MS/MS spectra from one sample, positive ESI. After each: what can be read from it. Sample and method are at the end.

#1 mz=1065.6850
53.9185 / 33
86.0964 / 94 C5H12N+
104.1070 / 750 C5H14NO+
146.9817 / 76 C2H5NaO4P+
339.2892 / 49
485.2632 / 685
544.3365 / 999
545.3406 / 34
-> The ion is C52H104N2NaO14P2+. Likely class: Glycerophospholipids. Estimated probability 0.99.

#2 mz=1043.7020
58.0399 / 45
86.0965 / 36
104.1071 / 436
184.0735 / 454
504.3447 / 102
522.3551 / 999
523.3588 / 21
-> The ion is C52H105N2O14P2+. Much of the strong signal is not assigned to this ion.

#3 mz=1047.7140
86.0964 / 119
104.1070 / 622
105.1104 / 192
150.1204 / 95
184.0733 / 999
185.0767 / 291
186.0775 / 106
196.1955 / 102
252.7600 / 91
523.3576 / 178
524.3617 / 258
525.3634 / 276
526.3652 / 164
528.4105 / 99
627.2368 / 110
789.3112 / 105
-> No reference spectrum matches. No formula scored well. Low-mass fragments fit 104.1070 C5H14NO+, 86.0964 C5H12N+.

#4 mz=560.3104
86.0965 / 209 C5H12N+
104.1071 / 999 C5H14NO+
501.2376 / 410 C23H43KO7P+
532.3375 / 22
560.3110 / 518 precursor
-> Likely the lipid LPC 18:1 (C26H52NO7P, [M+K]+). Estimated probability 0.89.

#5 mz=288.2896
55.0543 / 10 C4H7+
57.0699 / 21 C4H9+
67.0542 / 9 C5H7+
69.0699 / 16 C5H9+
71.0856 / 19 C5H11+
81.0699 / 11 C6H9+
83.0855 / 10 C6H11+
85.1014 / 7 C6H13+
86.0965 / 21
88.0758 / 21
95.0857 / 16 C7H11+
97.1014 / 9 C7H13+
104.1070 / 12
106.0863 / 63
109.1013 / 9 C8H13+
181.0261 / 8
184.0733 / 22
240.0997 / 90
252.9562 / 9
256.0034 / 38
270.2798 / 14 C17H36NO+
288.2899 / 999 precursor
-> The ion is C17H38NO2+. Estimated probability 1.00.

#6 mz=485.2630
53.9186 / 48
69.0698 / 6 C5H9+
83.0856 / 6 C6H11+
95.0856 / 7 C7H11+
146.9819 / 127 C2H5NaO4P+
176.9922 / 5 C3H7NaO5P+
339.2895 / 73 C21H39O3+
441.2362 / 18
485.2637 / 999 precursor
-> C23H43NaO7P+; most likely C23H43O7P as [M+Na]+. No structure assigned. Likely class: Glycerophospholipids. Estimated probability 0.74.
Chance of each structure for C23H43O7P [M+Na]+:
- CCCCCCCCC=CCCCCCCCC(=O)OCC(O)COP1(=O)OCCO1 (in silico) 0.14
- something else 0.86

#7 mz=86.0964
58.0652 / 104 C3H8N+
71.0731 / 8
86.0965 / 999 precursor
-> Tentative composition C5H12N+. Possibly formed in the source. Estimated probability 0.87.

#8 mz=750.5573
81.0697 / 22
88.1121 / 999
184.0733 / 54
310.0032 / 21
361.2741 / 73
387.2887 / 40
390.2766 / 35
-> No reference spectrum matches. Ranked ion formulas (unconfirmed): C40H82NO7P2+, score 0.10. Low-mass fragments fit 88.1121 C5H14N+.

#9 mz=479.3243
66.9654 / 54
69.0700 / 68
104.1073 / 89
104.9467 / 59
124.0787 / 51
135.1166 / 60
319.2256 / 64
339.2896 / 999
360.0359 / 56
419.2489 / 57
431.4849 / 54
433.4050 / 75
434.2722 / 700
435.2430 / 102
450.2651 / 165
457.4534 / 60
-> Tentative composition C33H40N3+. What was isolated is the M+1 isotope of that ion.

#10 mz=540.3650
60.0411 / 52
60.0810 / 41 C3H10N+
82.9349 / 31
86.0966 / 88 C5H12N+
86.8845 / 30
96.0833 / 31
104.1071 / 848 C5H14NO+
124.9999 / 70 C2H6O4P+
146.8093 / 30
151.8273 / 33
166.9306 / 30
184.0736 / 587 C5H15NO4P+
198.8579 / 31
359.3023 / 33
479.0014 / 31
495.1489 / 40
522.3562 / 104 C26H53NO7P+
540.3660 / 999 precursor
-> C26H55NO8P+; most likely C26H54NO8P as [M+H]+. No structure assigned. Likely class: Glycerophospholipids. Estimated probability 0.92.

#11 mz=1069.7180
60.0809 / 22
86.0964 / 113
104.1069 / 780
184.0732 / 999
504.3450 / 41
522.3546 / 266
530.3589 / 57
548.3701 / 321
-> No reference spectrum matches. No formula scored well. Low-mass fragments fit 104.1069 C5H14NO+, 86.0964 C5H12N+.

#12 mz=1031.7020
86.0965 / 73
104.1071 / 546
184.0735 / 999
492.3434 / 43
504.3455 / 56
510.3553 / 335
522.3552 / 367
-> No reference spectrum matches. No formula scored well. Low-mass fragments fit 104.1071 C5H14NO+, 86.0965 C5H12N+.

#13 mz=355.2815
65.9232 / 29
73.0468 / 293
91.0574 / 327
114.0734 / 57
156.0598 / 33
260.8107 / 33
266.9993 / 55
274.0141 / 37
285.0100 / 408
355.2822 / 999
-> Reads as siloxane background ion. Estimated probability 0.95.

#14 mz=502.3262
86.0965 / 234 C5H12N+
104.1071 / 611 C5H14NO+
124.9995 / 21
146.9814 / 28
163.0157 / 30
443.2534 / 999 C21H41NaO6P+
459.2478 / 99
502.3280 / 934 precursor
-> C24H50NNaO6P+; most likely C24H50NO6P as [M+Na]+. No structure assigned. Likely class: Glycerophospholipids. Estimated probability 0.99.

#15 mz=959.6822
86.0963 / 77 C5H12N+
104.1069 / 288 C5H14NO+
124.9997 / 38
181.0257 / 41 C5H10O5P+
184.0734 / 86 C5H15NO4P+
240.0994 / 63 C8H19NO5P+
480.3438 / 999 C24H51NO6P+
959.6812 / 33 precursor
-> Tentative composition C48H101N2O12P2+. Estimated probability 0.69.

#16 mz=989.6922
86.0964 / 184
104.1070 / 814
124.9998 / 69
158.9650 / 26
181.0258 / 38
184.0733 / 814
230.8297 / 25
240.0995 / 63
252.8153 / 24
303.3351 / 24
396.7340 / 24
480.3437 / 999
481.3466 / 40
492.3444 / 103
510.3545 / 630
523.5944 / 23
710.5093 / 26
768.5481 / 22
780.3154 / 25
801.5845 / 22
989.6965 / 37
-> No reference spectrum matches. No formula scored well. Low-mass fragments fit 104.1070 C5H14NO+, 86.0964 C5H12N+.

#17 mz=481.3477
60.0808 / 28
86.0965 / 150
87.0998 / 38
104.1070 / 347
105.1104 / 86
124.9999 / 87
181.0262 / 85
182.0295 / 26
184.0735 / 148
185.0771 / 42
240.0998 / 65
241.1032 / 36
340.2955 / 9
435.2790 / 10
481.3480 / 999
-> C24H51NO6P+; most likely C24H50NO6P as [M+H]+. No structure assigned. Likely class: Glycerophospholipids. What was isolated is the M+1 isotope of that ion. Estimated probability 0.90.

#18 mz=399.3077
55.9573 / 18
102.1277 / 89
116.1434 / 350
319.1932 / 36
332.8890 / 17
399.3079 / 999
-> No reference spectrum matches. No formula scored well. Low-mass fragments fit 116.1434 C7H18N+, 102.1277 C6H16N+.

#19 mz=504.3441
56.0387 / 46
67.0543 / 7
69.0699 / 18 C5H9+
71.0730 / 14
81.0700 / 11
83.0857 / 14 C6H11+
86.0965 / 355 C5H12N+
95.0856 / 17 C7H11+
97.1013 / 8
109.1013 / 8
124.9999 / 72 C2H6O4P+
163.0157 / 117 C5H8O4P+
181.0264 / 32 C5H10O5P+
184.0737 / 29 C5H15NO4P+
265.2529 / 10
309.2791 / 11
445.2715 / 111 C23H42O6P+
504.3448 / 999 precursor
-> Tentative composition C26H51NO6P+. Likely class: Glycerophospholipids. Estimated probability 0.84.

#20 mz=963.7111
86.0964 / 34
104.1070 / 626 C5H14NO+
184.0733 / 55 C5H15NO4P+
482.3597 / 999 C24H53NO6P+
483.3656 / 28
-> Tentative composition C48H105N2O12P2+. Likely class: Glycerophospholipids. Estimated probability 0.89.

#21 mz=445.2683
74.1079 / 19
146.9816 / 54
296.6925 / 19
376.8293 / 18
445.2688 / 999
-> Tentative composition C21H43NaO6P+.

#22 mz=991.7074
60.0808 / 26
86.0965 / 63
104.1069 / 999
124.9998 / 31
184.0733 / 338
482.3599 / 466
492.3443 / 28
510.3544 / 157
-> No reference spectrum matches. No formula scored well. Low-mass fragments fit 104.1069 C5H14NO+, 86.0965 C5H12N+.
